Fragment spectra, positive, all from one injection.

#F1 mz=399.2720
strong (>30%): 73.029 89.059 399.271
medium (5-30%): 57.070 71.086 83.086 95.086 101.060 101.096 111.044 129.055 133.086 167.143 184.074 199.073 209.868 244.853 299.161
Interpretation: Candidate ion formulas, none certain: C22H39O6+ (82% of fragment height); C20H40NaO6+ (87% of fragment height). Low-mass fragments fit 133.086 C6H13O3+, 129.055 C6H9O3+, 101.096 C6H13O+, 101.060 C5H9O2+, 95.086 C7H11+, 89.059 C4H9O2+, 83.086 C6H11+, 73.029 C3H5O2+, 71.086 C5H11+, 57.070 C4H9+. Observed at 7.6 min.

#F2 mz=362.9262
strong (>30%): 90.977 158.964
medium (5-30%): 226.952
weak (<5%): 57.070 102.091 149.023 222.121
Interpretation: Likely salt cluster ion: C5H5O10Na6+. Estimated probability 0.94. Observed at 7.7 min.

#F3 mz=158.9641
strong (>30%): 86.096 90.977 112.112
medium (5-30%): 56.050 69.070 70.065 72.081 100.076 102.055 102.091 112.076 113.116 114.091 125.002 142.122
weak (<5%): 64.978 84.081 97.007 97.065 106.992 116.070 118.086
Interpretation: Reads as inorganic or metal-containing ion. This scan alone may not settle the call. Estimated probability 0.78. Observed at 7.6 min.

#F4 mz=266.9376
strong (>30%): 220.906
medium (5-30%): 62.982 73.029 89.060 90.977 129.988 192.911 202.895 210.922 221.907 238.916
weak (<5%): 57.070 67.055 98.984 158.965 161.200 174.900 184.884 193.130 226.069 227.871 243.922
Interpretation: Reads as inorganic or metal-containing ion. Estimated probability 0.80. Observed at 7.7 min.

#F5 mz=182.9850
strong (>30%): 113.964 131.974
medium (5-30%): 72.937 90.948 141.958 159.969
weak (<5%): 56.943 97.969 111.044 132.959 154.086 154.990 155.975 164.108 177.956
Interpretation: Reads as inorganic or metal-containing ion. Estimated probability 0.80. Observed at 7.7 min.

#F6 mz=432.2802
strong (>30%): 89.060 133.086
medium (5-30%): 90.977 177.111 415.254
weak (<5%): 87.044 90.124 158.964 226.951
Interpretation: [M+NH4]+ of C18H38O10, probably Nonaethylene glycol, OCCOCCOCCOCCOCCOCCOCCOCCOCCO. Class: Organooxygen compounds. Estimated probability 0.87. Observed at 7.6 min.
Fragment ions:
  89.060 = C4H9O2+ (piece *CCOCCO)
  133.086 = C6H13O3+ (piece *CCOCCOCCO)
  177.111 = C8H17O4+ (piece *CCOCCOCCOCCO)
  415.254 = C18H39O10+
Ranked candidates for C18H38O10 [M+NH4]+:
  Nonaethylene glycol, OCCOCCOCCOCCOCCOCCOCCOCCOCCO (0.87)
  not listed (0.13)

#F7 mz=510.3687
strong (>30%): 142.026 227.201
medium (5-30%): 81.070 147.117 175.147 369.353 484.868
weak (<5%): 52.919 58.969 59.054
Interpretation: Likely CC(C)CCCC(C)C1CCC2C3CC=C4CC(OP(=O)(O)OCCN)CCC4(C)C3CCC12C or a close isomer (C29H52NO4P, [M+H]+). Class: Steroids and steroid derivatives. This scan alone may not settle the call. Estimated probability 0.71. Observed at 7.6 min.
Fragment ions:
  81.070 = C6H9+
  142.026 = C2H9NO4P+
  147.117 = C11H15+
  175.147 = C13H19+
  369.353 = C27H45+
Ranked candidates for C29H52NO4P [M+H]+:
  CC(C)CCCC(C)C1CCC2C3CC=C4CC(OP(=O)(O)OCCN)CCC4(C)C3CCC12C (0.29)
  not listed (0.71)

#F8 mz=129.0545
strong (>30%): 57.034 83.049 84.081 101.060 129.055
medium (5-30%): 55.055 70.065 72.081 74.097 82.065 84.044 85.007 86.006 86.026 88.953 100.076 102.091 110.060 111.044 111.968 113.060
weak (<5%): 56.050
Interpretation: Losses from the precursor: CO to 101.060, CH2O2 to 83.049, C2H2O3 to 55.055. Low-mass fragments fit 101.060 C5H9O2+, 84.044 C4H6NO+, 83.049 C5H7O+, 57.034 C3H5O+, 55.055 C4H7+. Observed at 7.7 min.

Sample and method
Mass spectrometer: Q Exactive
Study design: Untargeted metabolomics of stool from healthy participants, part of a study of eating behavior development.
Method: C18 RP-UHPLC, Q Exactive, positive mode
Run type: blank
Data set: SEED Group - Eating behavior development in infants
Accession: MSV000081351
